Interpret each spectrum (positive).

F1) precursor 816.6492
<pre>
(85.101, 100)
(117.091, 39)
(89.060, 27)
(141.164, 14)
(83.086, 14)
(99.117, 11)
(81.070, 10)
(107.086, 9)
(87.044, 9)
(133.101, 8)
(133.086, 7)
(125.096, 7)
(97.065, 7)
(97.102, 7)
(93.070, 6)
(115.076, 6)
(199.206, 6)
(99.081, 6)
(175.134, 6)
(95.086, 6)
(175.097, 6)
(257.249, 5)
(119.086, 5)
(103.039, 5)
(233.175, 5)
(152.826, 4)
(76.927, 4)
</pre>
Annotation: Low-mass fragments fit 141.164 C10H21+, 125.096 C8H13O+, 117.091 C6H13O2+, 115.076 C6H11O2+, 107.086 C8H11+, 103.039 C4H7O3+, 99.117 C7H15+, 99.081 C6H11O+, 97.102 C7H13+, 97.065 C6H9O+, 95.086 C7H11+, 93.070 C7H9+, 89.060 C4H9O2+, 87.044 C4H7O2+, 85.101 C6H13+, 83.086 C6H11+, 81.070 C6H9+. Often a marker: 89.060 (polyethylene glycol unit); isomers are possible. tR 8.1 min.

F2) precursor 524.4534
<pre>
(89.060, 100)
(133.086, 47)
(85.101, 29) [C6H13+]
(507.426, 18) [C28H59O7+]
(177.112, 14)
(283.176, 13) [C12H27O7+]
(97.101, 9) [C7H13+]
(117.091, 6) [C6H13O2+]
(83.086, 4) [C6H11+]
(87.044, 4)
(313.312, 4)
(97.065, 2)
(81.070, 2)
(357.336, 2)
(99.117, 2)
(95.086, 2)
</pre>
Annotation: Tentatively CCCCCCCCCCCCCCCCOCCOCCOCCOCCOCCOCCO or a related isomer (C28H58O7, [M+NH4]+). Likely class: Organooxygen compounds. tR 7.9 min.
Candidates for C28H58O7 [M+NH4]+, with the chance of each: CCCCCCCCCCCCCCCCOCCOCCOCCOCCOCCOCCO (0.57); not listed (0.43)

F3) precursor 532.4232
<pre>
(497.384, 100) [C29H53O6+]
(241.144, 64) [C13H21O4+]
(139.112, 38) [C9H15O+]
(227.128, 37) [C12H19O4+]
(203.128, 33) [C10H19O4+]
(313.275, 32) [C19H37O3+]
(327.290, 30) [C20H39O3+]
(97.101, 27) [C7H13+]
(125.096, 26) [C8H13O+]
(259.154, 24) [C13H23O5+]
(121.101, 21) [C9H13+]
(189.113, 20) [C9H17O4+]
(81.070, 20) [C6H9+]
(95.086, 19) [C7H11+]
(245.138, 16) [C12H21O5+]
(83.086, 12) [C6H11+]
(109.101, 12) [C8H13+]
(311.295, 12) [C20H39O2+]
(107.086, 11) [C8H11+]
(85.101, 8) [C6H13+]
(171.101, 7) [C9H15O3+]
(153.091, 6) [C9H13O2+]
(93.070, 6) [C7H9+]
(111.117, 5) [C8H15+]
(79.054, 5) [C6H7+]
(97.065, 5) [C6H9O+]
(123.117, 4) [C9H15+]
(89.060, 4)
(149.097, 4)
(185.117, 3)
(135.080, 3)
(167.107, 3)
(522.317, 3)
(503.919, 3)
(83.049, 2)
</pre>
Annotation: Best ion formula, uncertain: C29H58NO7+. tR 7.9 min.

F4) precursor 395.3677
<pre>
(395.368, 100) [C29H47+ precursor]
(159.117, 64) [C12H15+]
(145.101, 51) [C11H13+]
(81.070, 46) [C6H9+]
(147.116, 36) [C11H15+]
(133.101, 30)
(95.086, 26) [C7H11+]
(109.101, 24) [C8H13+]
(107.086, 19) [C8H11+]
(131.086, 17) [C10H11+]
(105.070, 17) [C8H9+]
(173.133, 14) [C13H17+]
(161.132, 14) [C12H17+]
(119.086, 13) [C9H11+]
(187.148, 13) [C14H19+]
(97.101, 13) [C7H13+]
(213.164, 13) [C16H21+]
(93.070, 13) [C7H9+]
(121.102, 12) [C9H13+]
(83.086, 12) [C6H11+]
(199.148, 12) [C15H19+]
(85.101, 11) [C6H13+]
(91.054, 11) [C7H7+]
(123.117, 9) [C9H15+]
(241.195, 9) [C18H25+]
(135.117, 8) [C10H15+]
(111.117, 8) [C8H15+]
(117.070, 7) [C9H9+]
(191.180, 7) [C14H23+]
(137.132, 7) [C10H17+]
(329.691, 6)
</pre>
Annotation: C29H47+; most likely C29H50O2 as [M+H-2H2O]+. No structure assigned. tR 9.0 min.

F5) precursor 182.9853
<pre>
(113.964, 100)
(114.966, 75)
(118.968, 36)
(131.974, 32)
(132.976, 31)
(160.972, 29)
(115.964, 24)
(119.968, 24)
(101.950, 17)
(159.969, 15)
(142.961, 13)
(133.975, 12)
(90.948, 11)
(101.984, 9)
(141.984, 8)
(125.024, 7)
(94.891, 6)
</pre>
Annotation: Reads as inorganic or metal-containing ion. tR 9.8 min.

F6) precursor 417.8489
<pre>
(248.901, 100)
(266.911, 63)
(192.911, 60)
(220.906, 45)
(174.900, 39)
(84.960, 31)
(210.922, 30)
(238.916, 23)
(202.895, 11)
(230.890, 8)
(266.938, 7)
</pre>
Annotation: Reads as inorganic or metal-containing ion. tR 9.9 min.

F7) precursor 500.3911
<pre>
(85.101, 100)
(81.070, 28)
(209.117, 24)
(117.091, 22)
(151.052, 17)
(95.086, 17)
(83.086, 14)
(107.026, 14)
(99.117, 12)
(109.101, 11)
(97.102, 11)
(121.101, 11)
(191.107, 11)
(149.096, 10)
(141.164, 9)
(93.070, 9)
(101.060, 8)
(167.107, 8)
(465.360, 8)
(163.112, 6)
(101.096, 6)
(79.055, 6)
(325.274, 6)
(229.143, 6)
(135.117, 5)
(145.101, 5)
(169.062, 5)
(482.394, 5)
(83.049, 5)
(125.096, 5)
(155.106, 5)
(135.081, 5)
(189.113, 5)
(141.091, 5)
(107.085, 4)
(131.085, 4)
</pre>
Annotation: Low-mass fragments fit 163.112 C11H15O+, 149.096 C10H13O+, 145.101 C11H13+, 141.164 C10H21+, 135.117 C10H15+, 121.101 C9H13+, 117.091 C6H13O2+, 109.101 C8H13+, 101.096 C6H13O+, 101.060 C5H9O2+, 99.117 C7H15+, 97.102 C7H13+, 95.086 C7H11+, 93.070 C7H9+, 85.101 C6H13+, 83.086 C6H11+, 81.070 C6H9+, 79.055 C6H7+. tR 7.9 min.

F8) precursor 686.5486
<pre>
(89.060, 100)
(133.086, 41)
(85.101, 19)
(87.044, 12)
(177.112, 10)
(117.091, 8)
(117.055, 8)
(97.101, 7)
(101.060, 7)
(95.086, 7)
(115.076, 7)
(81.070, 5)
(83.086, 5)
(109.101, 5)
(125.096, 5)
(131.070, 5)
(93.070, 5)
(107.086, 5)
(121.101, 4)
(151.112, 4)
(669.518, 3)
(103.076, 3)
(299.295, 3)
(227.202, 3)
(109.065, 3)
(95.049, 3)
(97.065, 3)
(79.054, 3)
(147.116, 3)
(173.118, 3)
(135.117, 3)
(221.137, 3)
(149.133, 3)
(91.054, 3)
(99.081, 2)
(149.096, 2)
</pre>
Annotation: Low-mass fragments fit 117.091 C6H13O2+, 117.055 C5H9O3+, 115.076 C6H11O2+, 109.101 C8H13+, 101.060 C5H9O2+, 97.101 C7H13+, 95.086 C7H11+, 89.060 C4H9O2+, 87.044 C4H7O2+, 85.101 C6H13+, 83.086 C6H11+, 81.070 C6H9+. Often a marker: 89.060 (polyethylene glycol unit); isomers are possible. tR 7.5 min.

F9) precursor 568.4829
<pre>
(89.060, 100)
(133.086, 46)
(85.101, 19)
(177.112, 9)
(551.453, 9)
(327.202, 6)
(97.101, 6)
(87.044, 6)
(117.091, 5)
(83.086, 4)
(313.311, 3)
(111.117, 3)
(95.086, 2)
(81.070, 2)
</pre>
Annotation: Low-mass fragments fit 117.091 C6H13O2+, 97.101 C7H13+, 89.060 C4H9O2+, 87.044 C4H7O2+, 85.101 C6H13+. Often a marker: 89.060 (polyethylene glycol unit); isomers are possible. tR 7.9 min.

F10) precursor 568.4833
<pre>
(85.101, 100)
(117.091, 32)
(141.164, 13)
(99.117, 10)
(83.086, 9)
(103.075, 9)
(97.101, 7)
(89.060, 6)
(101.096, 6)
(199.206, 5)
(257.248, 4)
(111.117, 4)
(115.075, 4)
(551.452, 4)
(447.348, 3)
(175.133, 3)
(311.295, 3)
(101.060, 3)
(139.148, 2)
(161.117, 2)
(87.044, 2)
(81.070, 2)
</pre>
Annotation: Low-mass fragments fit 141.164 C10H21+, 117.091 C6H13O2+, 103.075 C5H11O2+, 101.096 C6H13O+, 99.117 C7H15+, 97.101 C7H13+, 89.060 C4H9O2+, 85.101 C6H13+, 83.086 C6H11+. tR 7.7 min.

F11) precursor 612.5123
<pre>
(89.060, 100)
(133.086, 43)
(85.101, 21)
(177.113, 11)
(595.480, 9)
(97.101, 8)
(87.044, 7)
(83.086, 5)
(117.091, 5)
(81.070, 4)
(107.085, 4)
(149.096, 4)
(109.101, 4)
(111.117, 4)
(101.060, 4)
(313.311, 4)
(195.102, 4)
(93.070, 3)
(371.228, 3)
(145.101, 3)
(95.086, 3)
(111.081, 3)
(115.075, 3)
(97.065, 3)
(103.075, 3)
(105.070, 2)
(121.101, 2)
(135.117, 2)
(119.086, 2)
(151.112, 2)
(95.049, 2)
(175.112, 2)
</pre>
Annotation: Low-mass fragments fit 97.101 C7H13+, 89.060 C4H9O2+, 87.044 C4H7O2+, 85.101 C6H13+, 83.086 C6H11+. Often a marker: 89.060 (polyethylene glycol unit); isomers are possible. tR 7.9 min.

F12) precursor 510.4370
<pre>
(89.060, 100)
(133.086, 45)
(85.101, 17) [C6H13+]
(493.410, 16) [C27H57O7+]
(177.112, 12)
(283.175, 12) [C12H27O7+]
(97.101, 5) [C7H13+]
(83.086, 4)
(299.295, 4)
(87.044, 3)
(117.091, 2)
(239.150, 2)
(107.070, 2)
</pre>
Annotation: Tentatively CCCCCCCCCCCCCCCOCCOCCOCCOCCOCCOCCO or a related isomer (C27H56O7, [M+NH4]+). Likely class: Organooxygen compounds. tR 7.6 min.
Candidates for C27H56O7 [M+NH4]+, with the chance of each: CCCCCCCCCCCCCCCOCCOCCOCCOCCOCCOCCO (0.51); not listed (0.49)

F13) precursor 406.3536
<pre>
(89.060, 100)
(283.263, 95)
(133.086, 28)
(85.101, 21) [C6H13+]
(90.063, 20)
(195.123, 12) [C8H19O5+]
(251.046, 8)
(406.358, 8) [C22H48NO5+ precursor]
(134.089, 7)
(252.051, 7)
(86.104, 6)
(283.232, 5)
(107.070, 5) [C4H11O3+]
(151.097, 5) [C6H15O4+]
(196.126, 5)
(95.086, 4) [C7H11+]
(109.102, 4)
(81.070, 4)
(83.086, 3)
(177.112, 3)
(82.991, 2)
</pre>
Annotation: C22H48NO5+; most likely C22H44O5 as [M+NH4]+. No structure assigned. Likely class: Fatty Acyls. A better scan would help confirm this. tR 7.6 min.
Candidates for C22H44O5 [M+NH4]+, with the chance of each: 2-[2-(2-hydroxyethoxy)ethoxy]ethyl hexadecanoate, CCCCCCCCCCCCCCCC(=O)OCCOCCOCCO (0.30); CC(C)CCCCCCCCCCCCC(=O)OCCOCCOCCO (in silico) (0.03); not listed (0.67)

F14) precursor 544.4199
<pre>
(227.128, 100) [C12H19O4+]
(509.384, 77) [C30H53O6+]
(125.096, 65) [C8H13O+]
(97.101, 54) [C7H13+]
(189.112, 46) [C9H17O4+]
(339.290, 37) [C21H39O3+]
(245.139, 36) [C12H21O5+]
(83.086, 22) [C6H11+]
(85.101, 16) [C6H13+]
(107.086, 16) [C8H11+]
(95.086, 15) [C7H11+]
(81.070, 15) [C6H9+]
(171.102, 10) [C9H15O3+]
(121.101, 10) [C9H13+]
(109.101, 9) [C8H13+]
(93.070, 8) [C7H9+]
(79.054, 8) [C6H7+]
(135.117, 7) [C10H15+]
(153.091, 7) [C9H13O2+]
(135.080, 6) [C9H11O+]
(111.117, 5) [C8H15+]
(107.026, 5)
(143.107, 4) [C8H15O2+]
(265.252, 4) [C18H33O+]
(149.133, 4)
(123.117, 3)
(111.081, 3)
(428.321, 3)
(117.091, 3)
(247.243, 2)
(353.303, 2)
</pre>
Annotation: Best ion formula, uncertain: C30H58NO7+. tR 7.8 min.

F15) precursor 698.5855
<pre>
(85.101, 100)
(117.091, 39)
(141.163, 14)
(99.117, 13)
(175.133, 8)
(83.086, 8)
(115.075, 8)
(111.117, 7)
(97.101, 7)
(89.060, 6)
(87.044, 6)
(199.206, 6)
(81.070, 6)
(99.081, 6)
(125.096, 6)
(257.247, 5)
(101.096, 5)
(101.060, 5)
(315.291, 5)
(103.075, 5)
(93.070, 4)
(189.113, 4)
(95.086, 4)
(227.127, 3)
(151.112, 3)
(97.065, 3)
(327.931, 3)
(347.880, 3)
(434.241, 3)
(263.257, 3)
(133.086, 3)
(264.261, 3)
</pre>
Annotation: Low-mass fragments fit 125.096 C8H13O+, 117.091 C6H13O2+, 115.075 C6H11O2+, 111.117 C8H15+, 101.096 C6H13O+, 101.060 C5H9O2+, 99.117 C7H15+, 99.081 C6H11O+, 97.101 C7H13+, 89.060 C4H9O2+, 87.044 C4H7O2+, 85.101 C6H13+, 83.086 C6H11+, 81.070 C6H9+. Candidate ion formulas, none certain: C41H81NO5P+ 0.34. tR 8.4 min.

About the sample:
Organism listed for the study: Homo sapiens
Instrument: Q Exactive
Sample: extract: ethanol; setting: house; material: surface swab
Project: Homechem LCMS data
